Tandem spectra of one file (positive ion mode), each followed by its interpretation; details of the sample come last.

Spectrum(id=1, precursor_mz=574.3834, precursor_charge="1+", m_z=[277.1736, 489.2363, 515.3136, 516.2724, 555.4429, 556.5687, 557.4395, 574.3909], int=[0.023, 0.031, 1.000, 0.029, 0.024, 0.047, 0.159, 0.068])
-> Best ion formula, uncertain: C28H58NNaO7P+. This ion alone may not settle the call. RT 671 s.

Spectrum(id=2, precursor_mz=806.5665, precursor_charge="1+", m_z=[184.0284, 185.0369, 578.3015, 723.5502, 724.5842, 745.4401, 746.5117, 747.5078, 788.2556], int=[1.000, 0.034, 0.021, 0.021, 0.138, 0.034, 0.164, 0.052, 0.025], ann=["C8H9O3P+•", "", "", "", "", "", "C43H73NO7P+ (loss of C3H8O)", "", ""])
-> C46H81NO8P+; most likely C46H80NO8P as [M+H]+. No structure assigned. Likely class: Glycerophospholipids. RT 1020 s.

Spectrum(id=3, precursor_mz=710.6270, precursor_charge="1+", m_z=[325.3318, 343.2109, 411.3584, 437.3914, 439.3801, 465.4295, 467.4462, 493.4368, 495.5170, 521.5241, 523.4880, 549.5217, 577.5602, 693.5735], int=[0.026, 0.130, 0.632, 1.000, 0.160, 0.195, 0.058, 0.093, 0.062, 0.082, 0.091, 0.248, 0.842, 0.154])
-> Best ion formula, uncertain: C43H84NO6+. A better scan would help confirm this. RT 1522 s.

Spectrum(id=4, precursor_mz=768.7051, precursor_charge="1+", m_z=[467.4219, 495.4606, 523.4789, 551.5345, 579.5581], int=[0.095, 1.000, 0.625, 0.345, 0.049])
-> Composition C47H94NO6+; not identified further. RT 1629 s.

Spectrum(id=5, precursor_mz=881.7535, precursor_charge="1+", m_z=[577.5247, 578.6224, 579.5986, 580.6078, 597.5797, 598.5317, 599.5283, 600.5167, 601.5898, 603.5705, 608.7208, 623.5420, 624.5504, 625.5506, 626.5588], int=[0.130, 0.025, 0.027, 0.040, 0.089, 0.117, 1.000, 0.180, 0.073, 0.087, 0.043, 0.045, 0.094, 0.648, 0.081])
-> Composition C55H102NaO6+; not identified further. A better scan would help confirm this. RT 1819 s.

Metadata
Mass spectrometer: LTQ Velos ETD
Run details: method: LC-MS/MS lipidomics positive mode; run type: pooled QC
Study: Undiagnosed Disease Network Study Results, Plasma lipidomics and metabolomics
